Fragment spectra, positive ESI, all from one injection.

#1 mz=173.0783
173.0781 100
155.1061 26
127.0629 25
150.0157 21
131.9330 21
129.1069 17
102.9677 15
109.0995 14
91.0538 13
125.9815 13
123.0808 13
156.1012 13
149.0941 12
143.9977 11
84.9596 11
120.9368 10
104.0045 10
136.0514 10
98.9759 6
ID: Formula: undetermined. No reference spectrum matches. RT = 43 s

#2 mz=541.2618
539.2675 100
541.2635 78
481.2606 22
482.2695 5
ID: Composition C22H46KO12+; not identified further. Another ion of the same compound would help confirm this. RT = 46 s

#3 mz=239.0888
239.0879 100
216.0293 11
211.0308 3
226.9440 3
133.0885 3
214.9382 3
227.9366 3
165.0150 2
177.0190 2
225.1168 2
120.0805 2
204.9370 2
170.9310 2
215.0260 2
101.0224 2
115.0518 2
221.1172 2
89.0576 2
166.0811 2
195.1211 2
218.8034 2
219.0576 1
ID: Small ions: 120.0805 C8H10N+, 101.0224 C4H5O3+. Commonly read as 120.0805 (phenylalanine immonium), though other structures fit. Formula: undetermined. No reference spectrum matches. RT = 54 s

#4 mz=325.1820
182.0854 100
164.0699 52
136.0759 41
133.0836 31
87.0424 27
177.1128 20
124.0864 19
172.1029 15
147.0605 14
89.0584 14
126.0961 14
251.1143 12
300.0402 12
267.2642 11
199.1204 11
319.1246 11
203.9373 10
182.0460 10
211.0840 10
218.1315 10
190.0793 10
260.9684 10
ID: Formula: undetermined. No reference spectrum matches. RT = 109 s

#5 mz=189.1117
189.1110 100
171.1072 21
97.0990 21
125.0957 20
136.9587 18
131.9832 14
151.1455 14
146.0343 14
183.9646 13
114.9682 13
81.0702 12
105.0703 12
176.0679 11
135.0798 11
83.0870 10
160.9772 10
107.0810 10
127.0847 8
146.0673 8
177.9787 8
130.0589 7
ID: C9H17O4+; most likely C9H16O4 as [M+H]+. No structure assigned. RT = 134 s

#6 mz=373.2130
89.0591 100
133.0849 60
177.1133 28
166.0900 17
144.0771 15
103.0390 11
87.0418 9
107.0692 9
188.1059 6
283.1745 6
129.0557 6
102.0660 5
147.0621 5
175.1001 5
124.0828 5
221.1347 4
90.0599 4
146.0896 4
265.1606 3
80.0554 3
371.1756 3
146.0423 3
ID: Likely magnesium adduct ion: MgC11H33N4O8+. RT = 135 s

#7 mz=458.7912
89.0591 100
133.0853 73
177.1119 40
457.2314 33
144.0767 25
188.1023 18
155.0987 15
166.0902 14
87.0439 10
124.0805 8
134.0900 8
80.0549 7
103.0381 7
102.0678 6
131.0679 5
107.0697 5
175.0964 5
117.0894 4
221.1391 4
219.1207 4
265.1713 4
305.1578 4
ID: Small ions: 103.0381 C4H7O3+, 89.0591 C4H9O2+, 87.0439 C4H7O2+. Commonly read as 89.0591 (polyethylene glycol unit), though other structures fit. Formula: undetermined. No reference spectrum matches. RT = 147 s

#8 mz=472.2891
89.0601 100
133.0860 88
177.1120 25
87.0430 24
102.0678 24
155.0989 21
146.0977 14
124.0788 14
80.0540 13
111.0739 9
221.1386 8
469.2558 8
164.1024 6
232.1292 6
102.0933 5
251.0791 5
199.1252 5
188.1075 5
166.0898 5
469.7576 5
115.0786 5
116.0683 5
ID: Small ions: 133.0860 C6H13O3+, 89.0601 C4H9O2+, 87.0430 C4H7O2+. Commonly read as 133.0860 (polyethylene glycol unit), 89.0601 (polyethylene glycol unit), though other structures fit. Formula: undetermined. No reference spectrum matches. RT = 148 s

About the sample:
Organism: Homo sapiens
Acquired on: maXis
Material: feces (swab extract)
Extract: 90% ethanol-water
Title: AMG Veg 500 09222016
MassIVE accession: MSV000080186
